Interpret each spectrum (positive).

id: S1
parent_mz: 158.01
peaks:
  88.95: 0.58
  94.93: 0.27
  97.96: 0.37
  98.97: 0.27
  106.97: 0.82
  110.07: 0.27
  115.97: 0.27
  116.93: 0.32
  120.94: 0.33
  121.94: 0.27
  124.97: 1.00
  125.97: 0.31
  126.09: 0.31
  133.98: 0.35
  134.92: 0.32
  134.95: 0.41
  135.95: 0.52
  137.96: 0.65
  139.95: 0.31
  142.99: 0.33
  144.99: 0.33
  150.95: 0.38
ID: Reads as inorganic or metal-containing ion. Observed at 2.1 min.

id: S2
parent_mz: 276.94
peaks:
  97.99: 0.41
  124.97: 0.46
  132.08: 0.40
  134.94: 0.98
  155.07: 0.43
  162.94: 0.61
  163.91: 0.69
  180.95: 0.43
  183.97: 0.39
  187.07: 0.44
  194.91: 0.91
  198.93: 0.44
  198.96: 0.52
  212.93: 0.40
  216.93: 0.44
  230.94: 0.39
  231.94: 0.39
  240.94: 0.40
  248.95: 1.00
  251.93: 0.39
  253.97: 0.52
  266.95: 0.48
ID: Reads as inorganic or metal-containing ion. Observed at 2.1 min.

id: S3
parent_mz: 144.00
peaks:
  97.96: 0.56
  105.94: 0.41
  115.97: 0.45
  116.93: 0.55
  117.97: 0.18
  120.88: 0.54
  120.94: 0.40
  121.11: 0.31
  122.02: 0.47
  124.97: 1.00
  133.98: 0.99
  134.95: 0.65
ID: Reads as inorganic or metal-containing ion. Observed at 2.1 min.

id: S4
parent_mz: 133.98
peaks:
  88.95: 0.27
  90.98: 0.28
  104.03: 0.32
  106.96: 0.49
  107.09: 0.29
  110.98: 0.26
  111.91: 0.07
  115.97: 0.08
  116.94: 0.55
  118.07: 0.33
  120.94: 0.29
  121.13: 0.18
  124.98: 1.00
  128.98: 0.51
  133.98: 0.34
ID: Reads as inorganic or metal-containing ion. Observed at 2.1 min.

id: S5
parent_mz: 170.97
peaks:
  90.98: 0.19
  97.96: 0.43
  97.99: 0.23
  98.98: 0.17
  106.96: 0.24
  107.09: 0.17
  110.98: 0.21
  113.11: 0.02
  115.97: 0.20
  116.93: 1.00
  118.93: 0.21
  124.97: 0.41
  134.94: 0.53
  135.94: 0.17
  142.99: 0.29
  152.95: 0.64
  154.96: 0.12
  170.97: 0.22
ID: Reads as inorganic or metal-containing ion. Observed at 2.1 min.

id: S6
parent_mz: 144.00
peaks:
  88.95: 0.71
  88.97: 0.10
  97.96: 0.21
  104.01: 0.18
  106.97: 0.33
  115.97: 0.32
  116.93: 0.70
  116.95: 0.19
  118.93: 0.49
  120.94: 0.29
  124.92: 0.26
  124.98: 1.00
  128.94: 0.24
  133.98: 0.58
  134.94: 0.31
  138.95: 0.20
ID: Reads as inorganic or metal-containing ion. Observed at 2.2 min.

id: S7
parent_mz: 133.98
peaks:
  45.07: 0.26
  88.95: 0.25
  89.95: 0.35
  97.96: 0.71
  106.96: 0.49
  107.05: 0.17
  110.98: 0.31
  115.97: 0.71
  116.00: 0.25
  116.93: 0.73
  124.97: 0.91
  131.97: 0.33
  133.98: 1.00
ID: Reads as inorganic or metal-containing ion. Observed at 2.2 min.

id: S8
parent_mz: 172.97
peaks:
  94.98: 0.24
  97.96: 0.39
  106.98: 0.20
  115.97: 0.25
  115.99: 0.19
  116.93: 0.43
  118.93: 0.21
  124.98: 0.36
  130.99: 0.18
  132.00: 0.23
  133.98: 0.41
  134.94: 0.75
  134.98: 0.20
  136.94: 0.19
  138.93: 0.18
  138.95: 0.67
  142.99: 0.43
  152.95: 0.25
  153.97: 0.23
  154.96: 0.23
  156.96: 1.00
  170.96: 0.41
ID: Reads as inorganic or metal-containing ion. Observed at 2.2 min.

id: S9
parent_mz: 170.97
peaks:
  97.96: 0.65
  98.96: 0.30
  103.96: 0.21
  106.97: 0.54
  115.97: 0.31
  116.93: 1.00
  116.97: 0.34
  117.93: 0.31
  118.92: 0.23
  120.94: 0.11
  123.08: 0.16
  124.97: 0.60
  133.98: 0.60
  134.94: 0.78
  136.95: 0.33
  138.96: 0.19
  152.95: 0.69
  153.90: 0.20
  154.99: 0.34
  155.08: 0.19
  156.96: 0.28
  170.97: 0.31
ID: Reads as inorganic or metal-containing ion. Observed at 2.3 min.

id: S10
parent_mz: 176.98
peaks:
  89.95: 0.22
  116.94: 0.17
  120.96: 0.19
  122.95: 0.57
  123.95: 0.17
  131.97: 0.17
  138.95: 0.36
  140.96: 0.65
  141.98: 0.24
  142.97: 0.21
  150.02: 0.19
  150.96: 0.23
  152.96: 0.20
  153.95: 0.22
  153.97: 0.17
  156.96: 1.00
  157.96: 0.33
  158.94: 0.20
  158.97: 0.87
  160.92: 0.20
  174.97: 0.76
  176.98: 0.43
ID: Reads as inorganic or metal-containing ion. Observed at 2.3 min.

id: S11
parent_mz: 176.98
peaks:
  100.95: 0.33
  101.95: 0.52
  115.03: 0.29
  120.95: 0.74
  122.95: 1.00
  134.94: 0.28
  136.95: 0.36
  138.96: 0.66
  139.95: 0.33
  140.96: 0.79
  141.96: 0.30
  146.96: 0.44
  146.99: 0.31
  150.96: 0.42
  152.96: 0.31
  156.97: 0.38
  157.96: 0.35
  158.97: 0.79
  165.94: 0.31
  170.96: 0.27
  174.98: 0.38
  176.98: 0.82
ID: Reads as inorganic or metal-containing ion. Observed at 2.3 min.

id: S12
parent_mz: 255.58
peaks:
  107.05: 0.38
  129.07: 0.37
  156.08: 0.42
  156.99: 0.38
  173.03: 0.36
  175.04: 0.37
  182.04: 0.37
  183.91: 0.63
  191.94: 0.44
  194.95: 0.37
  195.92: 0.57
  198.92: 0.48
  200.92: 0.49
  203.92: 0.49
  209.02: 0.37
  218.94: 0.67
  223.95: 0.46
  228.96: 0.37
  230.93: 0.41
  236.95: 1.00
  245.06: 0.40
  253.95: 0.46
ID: Reads as inorganic or metal-containing ion. Observed at 2.3 min.

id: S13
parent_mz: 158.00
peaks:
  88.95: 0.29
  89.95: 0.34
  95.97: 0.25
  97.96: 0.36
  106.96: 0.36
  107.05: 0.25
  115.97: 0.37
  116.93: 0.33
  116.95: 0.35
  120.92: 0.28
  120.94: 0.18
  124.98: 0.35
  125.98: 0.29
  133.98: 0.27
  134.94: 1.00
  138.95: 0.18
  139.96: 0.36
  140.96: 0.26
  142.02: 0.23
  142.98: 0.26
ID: Reads as inorganic or metal-containing ion. Observed at 2.3 min.

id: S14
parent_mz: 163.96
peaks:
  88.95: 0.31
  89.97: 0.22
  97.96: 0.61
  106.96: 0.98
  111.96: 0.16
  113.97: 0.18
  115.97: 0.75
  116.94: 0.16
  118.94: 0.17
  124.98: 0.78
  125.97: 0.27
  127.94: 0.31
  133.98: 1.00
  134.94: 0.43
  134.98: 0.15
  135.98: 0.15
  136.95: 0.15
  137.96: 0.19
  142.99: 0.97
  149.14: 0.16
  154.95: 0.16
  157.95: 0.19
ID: Reads as inorganic or metal-containing ion. Observed at 2.3 min.

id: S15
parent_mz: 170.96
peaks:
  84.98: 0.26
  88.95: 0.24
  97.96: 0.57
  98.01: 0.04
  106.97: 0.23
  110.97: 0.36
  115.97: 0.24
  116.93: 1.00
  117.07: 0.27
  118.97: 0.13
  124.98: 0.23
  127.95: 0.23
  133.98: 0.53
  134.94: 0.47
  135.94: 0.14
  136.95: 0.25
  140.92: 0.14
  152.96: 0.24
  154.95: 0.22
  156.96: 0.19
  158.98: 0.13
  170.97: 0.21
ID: Reads as inorganic or metal-containing ion. Observed at 2.4 min.

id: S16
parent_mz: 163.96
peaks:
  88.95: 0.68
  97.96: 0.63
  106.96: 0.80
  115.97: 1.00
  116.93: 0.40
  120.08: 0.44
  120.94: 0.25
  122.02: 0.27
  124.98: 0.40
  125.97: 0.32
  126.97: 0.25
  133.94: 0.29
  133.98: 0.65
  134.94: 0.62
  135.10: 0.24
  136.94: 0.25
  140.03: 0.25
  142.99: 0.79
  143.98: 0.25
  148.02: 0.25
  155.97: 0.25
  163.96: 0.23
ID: Reads as inorganic or metal-containing ion. Observed at 2.4 min.

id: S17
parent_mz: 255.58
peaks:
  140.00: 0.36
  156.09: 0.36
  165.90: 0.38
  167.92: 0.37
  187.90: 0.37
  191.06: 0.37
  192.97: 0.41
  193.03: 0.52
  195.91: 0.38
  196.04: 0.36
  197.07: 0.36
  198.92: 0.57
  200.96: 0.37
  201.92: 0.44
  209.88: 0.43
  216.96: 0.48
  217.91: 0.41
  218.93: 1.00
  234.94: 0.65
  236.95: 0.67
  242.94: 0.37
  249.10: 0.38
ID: Reads as inorganic or metal-containing ion. Observed at 2.4 min.

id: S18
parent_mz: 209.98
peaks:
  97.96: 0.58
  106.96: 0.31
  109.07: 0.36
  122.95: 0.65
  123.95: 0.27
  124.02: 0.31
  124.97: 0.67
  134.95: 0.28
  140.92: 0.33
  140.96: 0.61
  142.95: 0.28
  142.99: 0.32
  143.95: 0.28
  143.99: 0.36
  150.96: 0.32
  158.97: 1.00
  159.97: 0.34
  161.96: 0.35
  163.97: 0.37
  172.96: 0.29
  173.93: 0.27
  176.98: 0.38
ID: Reads as inorganic or metal-containing ion. Observed at 2.4 min.

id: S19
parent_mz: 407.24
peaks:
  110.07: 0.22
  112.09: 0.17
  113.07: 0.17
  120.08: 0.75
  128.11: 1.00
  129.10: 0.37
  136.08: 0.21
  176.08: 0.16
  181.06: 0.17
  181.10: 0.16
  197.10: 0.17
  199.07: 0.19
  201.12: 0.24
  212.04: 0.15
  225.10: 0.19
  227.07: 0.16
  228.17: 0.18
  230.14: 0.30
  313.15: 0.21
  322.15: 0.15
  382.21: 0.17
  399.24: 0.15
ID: Tentative composition C18H35N2O8+. This scan alone may not settle the call. Observed at 3.4 min.

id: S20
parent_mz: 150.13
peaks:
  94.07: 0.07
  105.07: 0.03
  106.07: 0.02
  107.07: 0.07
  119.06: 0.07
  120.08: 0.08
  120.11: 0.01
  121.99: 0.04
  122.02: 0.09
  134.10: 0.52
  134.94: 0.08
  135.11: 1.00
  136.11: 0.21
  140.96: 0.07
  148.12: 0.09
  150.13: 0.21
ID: The ion is C10H16N+. This scan alone may not settle the call. Observed at 3.4 min.

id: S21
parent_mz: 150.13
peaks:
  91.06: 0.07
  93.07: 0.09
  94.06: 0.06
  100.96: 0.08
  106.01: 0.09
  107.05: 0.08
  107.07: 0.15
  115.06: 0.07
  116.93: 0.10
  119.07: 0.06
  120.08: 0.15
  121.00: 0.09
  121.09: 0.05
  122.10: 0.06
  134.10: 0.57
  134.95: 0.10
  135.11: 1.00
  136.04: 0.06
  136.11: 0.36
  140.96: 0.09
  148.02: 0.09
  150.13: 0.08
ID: The ion is C10H16N+. This scan alone may not settle the call. Observed at 3.6 min.

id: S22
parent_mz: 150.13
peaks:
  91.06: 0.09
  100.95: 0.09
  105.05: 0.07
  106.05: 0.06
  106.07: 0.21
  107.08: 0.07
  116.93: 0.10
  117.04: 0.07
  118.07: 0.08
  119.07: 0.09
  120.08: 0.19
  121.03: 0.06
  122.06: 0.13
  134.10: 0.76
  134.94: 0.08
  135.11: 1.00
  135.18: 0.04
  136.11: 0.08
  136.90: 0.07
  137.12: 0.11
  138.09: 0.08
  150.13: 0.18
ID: Tentative composition C10H16N+. Observed at 3.8 min.

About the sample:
Organism or sample type: Homo sapiens
Instrument: maXis
Study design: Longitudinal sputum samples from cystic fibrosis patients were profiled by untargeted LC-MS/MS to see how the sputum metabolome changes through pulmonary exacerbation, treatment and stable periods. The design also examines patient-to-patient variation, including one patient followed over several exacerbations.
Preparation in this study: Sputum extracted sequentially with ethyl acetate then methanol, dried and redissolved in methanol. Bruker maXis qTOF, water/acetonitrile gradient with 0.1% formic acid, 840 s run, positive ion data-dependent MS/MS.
Sample metadata: material: sputum; clinical group: cystic fibrosis; method: Bruker maXis qTOF, positive mode, LC-MS/MS; extract: ethyl acetate then methanol
Project: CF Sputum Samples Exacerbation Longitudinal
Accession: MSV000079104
